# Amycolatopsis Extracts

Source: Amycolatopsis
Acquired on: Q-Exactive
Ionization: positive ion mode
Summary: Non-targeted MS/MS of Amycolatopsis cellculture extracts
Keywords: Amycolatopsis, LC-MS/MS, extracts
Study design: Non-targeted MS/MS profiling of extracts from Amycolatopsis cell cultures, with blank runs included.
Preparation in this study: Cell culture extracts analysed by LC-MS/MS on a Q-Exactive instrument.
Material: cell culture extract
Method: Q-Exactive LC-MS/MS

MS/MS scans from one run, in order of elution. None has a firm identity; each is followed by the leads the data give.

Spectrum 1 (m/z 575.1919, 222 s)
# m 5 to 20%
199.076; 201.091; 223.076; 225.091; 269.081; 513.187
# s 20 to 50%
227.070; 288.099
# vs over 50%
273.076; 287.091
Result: Best ion formula, uncertain: C32H31O10+. (p = 0.59).
Assigned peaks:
m/z 199.076 C13H11O2+
m/z 201.091 C13H13O2+
m/z 223.076 C15H11O2+
m/z 225.091 C15H13O2+
m/z 227.070 C14H11O3+
m/z 269.081 C16H13O4+
m/z 273.076 C15H13O5+
m/z 287.091 C16H15O5+
m/z 288.099 C16H16O5+•

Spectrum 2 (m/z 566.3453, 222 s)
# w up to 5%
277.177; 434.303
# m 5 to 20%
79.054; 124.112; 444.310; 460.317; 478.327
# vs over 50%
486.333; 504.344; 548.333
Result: Mass differences fit H2O to 548.333. Tentative formulas, best first: C27H53NO9P+ 0.64; C29H48N3O8+ 0.22; C32H49NNaO6+ 0.12. Top candidate: [M+H]+ of C27H52NO9P. Under C27H53NO9P+: peaks explained: 548.333 C27H51NO8P+, 504.344 C26H51NO6P+, 486.333 C26H49NO5P+, 478.327 C24H49NO6P+, 460.317 C24H47NO5P+, 444.310 C20H47NO7P+, 434.303 C22H45NO5P+, 124.112 C8H14N+, 79.054 C6H7+. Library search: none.

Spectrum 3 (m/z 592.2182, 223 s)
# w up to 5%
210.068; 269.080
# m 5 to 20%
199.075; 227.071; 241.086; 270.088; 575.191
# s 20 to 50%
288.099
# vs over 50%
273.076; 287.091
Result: Best ion formula, uncertain: C32H34NO10+. (p = 0.61).
Assigned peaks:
m/z 199.075 C13H11O2+
m/z 227.071 C14H11O3+
m/z 241.086 C15H13O3+
m/z 270.088 C16H14O4+•
m/z 273.076 C15H13O5+
m/z 287.091 C16H15O5+
m/z 288.099 C16H16O5+•
m/z 575.191 C32H31O10+ (loss of NH3)

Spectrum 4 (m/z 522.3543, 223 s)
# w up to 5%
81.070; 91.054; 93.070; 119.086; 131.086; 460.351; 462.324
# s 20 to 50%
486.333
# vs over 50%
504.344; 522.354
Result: Ion C28H48N3O6+, likely [M+H]+ of C28H47N3O6; structure open. A better scan would help confirm this. (p = 0.73).
Assigned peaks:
m/z 119.086 C9H11+
m/z 486.333 C28H44N3O4+ (loss of 2 H2O)
m/z 504.344 C28H46N3O5+ (loss of H2O)
m/z 522.354 precursor

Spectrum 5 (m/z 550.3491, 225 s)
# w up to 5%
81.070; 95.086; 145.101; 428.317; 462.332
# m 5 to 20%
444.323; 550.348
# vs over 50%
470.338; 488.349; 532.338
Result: Mass differences fit H2O to 532.338. Tentative formulas, best first: C27H53NO8P+ 0.57; C29H48N3O7+ 0.40. Top candidate: [M+H]+ of C27H52NO8P. Under C27H53NO8P+: peaks explained: 532.338 C27H51NO7P+, 488.349 C26H51NO5P+, 470.338 C26H49NO4P+, 462.332 C24H49NO5P+, 444.323 C24H47NO4P+. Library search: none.

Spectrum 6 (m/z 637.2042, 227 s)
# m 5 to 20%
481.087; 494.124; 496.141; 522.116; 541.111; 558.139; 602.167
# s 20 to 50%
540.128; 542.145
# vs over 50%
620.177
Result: Best ion formula, uncertain: C32H33N2O12+. This ion alone may not settle the call. (p = 0.71).
Assigned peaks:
m/z 481.087 C23H17N2O10+ (loss of C9H16O2)
m/z 494.124 C29H20NO7+ (loss of C3H13NO5)
m/z 496.141 C29H22NO7+ (loss of C3H11NO5)
m/z 540.128 C30H22NO9+ (loss of C2H11NO3)
m/z 542.145 C30H24NO9+ (loss of C2H9NO3)
m/z 558.139 C30H24NO10+ (loss of C2H9NO2)
m/z 602.167 C32H28NO11+ (loss of H2O + NH3)
m/z 620.177 C32H30NO12+ (loss of NH3)

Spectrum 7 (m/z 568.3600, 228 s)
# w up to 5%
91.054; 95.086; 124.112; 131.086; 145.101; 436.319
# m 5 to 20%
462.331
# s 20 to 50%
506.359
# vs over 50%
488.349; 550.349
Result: Best ion formula, uncertain: C29H50N3O8+. (p = 0.70).
Assigned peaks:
m/z 436.319 C24H42N3O4+ (loss of C5H8O4)
m/z 462.331 C26H44N3O4+ (loss of C3H6O4)
m/z 488.349 C28H46N3O4+ (loss of CH4O4)
m/z 506.359 C28H48N3O5+ (loss of CH2O3)
m/z 550.349 C29H48N3O7+ (loss of H2O)

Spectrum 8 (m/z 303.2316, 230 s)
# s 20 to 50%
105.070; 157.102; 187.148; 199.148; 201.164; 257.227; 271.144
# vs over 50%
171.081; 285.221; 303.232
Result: Ion formula C20H31O2+; adduct and structure open. (p = 1.00).
Assigned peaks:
m/z 105.070 C8H9+ (loss of C12H22O2)
m/z 157.102 C12H13+ (loss of C8H18O2)
m/z 187.148 C14H19+ (loss of C6H12O2)
m/z 199.148 C15H19+ (loss of C5H12O2)
m/z 201.164 C15H21+ (loss of C5H10O2)
m/z 257.227 C19H29+ (loss of CH2O2)
m/z 285.221 C20H29O+ (loss of H2O)
m/z 303.232 precursor

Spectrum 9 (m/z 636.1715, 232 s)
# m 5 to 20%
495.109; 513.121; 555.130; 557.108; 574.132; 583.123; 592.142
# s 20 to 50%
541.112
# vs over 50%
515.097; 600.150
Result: Best ion formula, uncertain: C32H30NO13+. (p = 0.81).
Assigned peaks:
m/z 495.109 C29H19O8+ (loss of C3H11NO5)
m/z 513.121 C29H21O9+ (loss of C3H9NO4)
m/z 515.097 C28H19O10+ (loss of C4H11NO3)
m/z 541.112 C30H21O10+ (loss of C2H9NO3)
m/z 555.130 C31H23O10+ (loss of CH7NO3)
m/z 557.108 C30H21O11+ (loss of C2H9NO2)
m/z 574.132 C30H24NO11+ (loss of C2H6O2)
m/z 583.123 C32H23O11+ (loss of 2 H2O + NH3)
m/z 592.142 C30H26NO12+ (loss of C2H4O)
m/z 600.150 C32H26NO11+ (loss of 2 H2O)

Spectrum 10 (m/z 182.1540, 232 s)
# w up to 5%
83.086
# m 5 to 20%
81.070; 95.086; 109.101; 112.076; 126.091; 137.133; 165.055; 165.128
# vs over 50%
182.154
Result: Ion C11H20NO+, likely [M+H]+ of C11H19NO; structure open. (p = 0.85).
Chance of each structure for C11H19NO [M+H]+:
CC(C)=CCCC(C)=C(C)C(N)=O (in silico): 0.13
3,4,7-trimethylocta-2,6-dienamide, CC(C)=CCC(C)C(C)=CC(N)=O: 0.09
4,8-dimethylnona-3,7-dienamide, CC(C)=CCCC(C)=CCC(N)=O: 0.07
other: 0.71
Assigned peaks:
m/z 81.070 C6H9+ (loss of C5H11NO)
m/z 83.086 C6H11+ (loss of C5H9NO)
m/z 95.086 C7H11+ (loss of C4H9NO)
m/z 109.101 C8H13+ (loss of C3H7NO)
m/z 112.076 C6H10NO+ (loss of C5H10)
m/z 126.091 C7H12NO+ (loss of C4H8)
m/z 137.133 C10H17+ (loss of CH3NO)
m/z 165.128 C11H17O+ (loss of NH3)
m/z 182.154 precursor

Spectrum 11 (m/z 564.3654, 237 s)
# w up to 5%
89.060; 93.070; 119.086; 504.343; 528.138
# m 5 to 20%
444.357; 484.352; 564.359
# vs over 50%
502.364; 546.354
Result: Mass differences fit H2O to 546.354. Tentative formulas, best first: C30H50N3O7+ 0.83; C33H51NNaO5+ 0.15. Top candidate: [M+H]+ of C30H49N3O7. Under C30H50N3O7+: assigned ions: 546.354 C30H48N3O6+, 502.364 C29H48N3O4+, 484.352 C29H46N3O3+, 444.357 C27H46N3O2+. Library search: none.

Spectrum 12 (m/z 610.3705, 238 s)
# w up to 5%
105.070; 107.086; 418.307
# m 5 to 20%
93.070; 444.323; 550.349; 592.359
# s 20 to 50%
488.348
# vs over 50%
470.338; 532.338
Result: Mass differences fit H2O to 592.359. Tentative formulas, best first: C29H57NO10P+ 0.72; C31H52N3O9+ 0.13; C34H53NNaO7+ 0.11. Top candidate: [M+H]+ of C29H56NO10P. Under C29H57NO10P+: fragments: 592.359 C29H55NO9P+, 550.349 C27H53NO8P+, 488.348 C26H51NO5P+, 470.338 C26H49NO4P+, 444.323 C24H47NO4P+, 418.307 C22H45NO4P+, 107.086 C8H11+, 105.070 C8H9+, 93.070 C7H9+. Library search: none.

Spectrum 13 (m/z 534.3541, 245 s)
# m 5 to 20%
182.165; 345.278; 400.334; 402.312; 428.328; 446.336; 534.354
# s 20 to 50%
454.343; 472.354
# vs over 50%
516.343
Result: Ion C29H48N3O6+, likely [M+H]+ of C29H47N3O6; structure open. (p = 0.88).
Assigned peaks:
m/z 182.165 C10H20N3+
m/z 345.278 C23H37O2+ (loss of C6H11N3O4)
m/z 400.334 C25H42N3O+ (loss of C4H6O5)
m/z 402.312 C24H40N3O2+ (loss of C5H8O4)
m/z 428.328 C26H42N3O2+ (loss of C3H6O4)
m/z 454.343 C28H44N3O2+ (loss of CH4O4)
m/z 472.354 C28H46N3O3+ (loss of CH2O3)
m/z 516.343 C29H46N3O5+ (loss of H2O)
m/z 534.354 precursor

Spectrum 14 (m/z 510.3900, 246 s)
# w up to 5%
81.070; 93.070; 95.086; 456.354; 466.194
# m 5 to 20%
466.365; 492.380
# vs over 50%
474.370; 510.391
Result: Mass differences fit H2O to 492.380, 2 H2O to 474.370. Tentative formulas, best first: C28H52N3O5+ 0.67. Top candidate: [M+H]+ of C28H51N3O5. Under C28H52N3O5+: assigned ions: 492.380 C28H50N3O4+, 474.370 C28H48N3O3+, 466.365 C26H48N3O4+. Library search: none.

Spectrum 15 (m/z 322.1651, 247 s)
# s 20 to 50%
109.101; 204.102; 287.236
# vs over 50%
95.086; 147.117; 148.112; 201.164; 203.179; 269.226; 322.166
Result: Ion C17H24NO5+, likely [M+H]+ of C17H23NO5; structure open. (p = 0.71).
Assigned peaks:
m/z 95.086 C7H11+
m/z 109.101 C8H13+
m/z 147.117 C11H15+ (loss of C6H9NO5)
m/z 148.112 C10H14N+ (loss of C7H10O5)
m/z 201.164 C15H21+ (loss of C2H3NO5)
m/z 203.179 C15H23+ (loss of C2HNO5)
m/z 204.102 C12H14NO2+ (loss of C5H10O3)
m/z 322.166 precursor
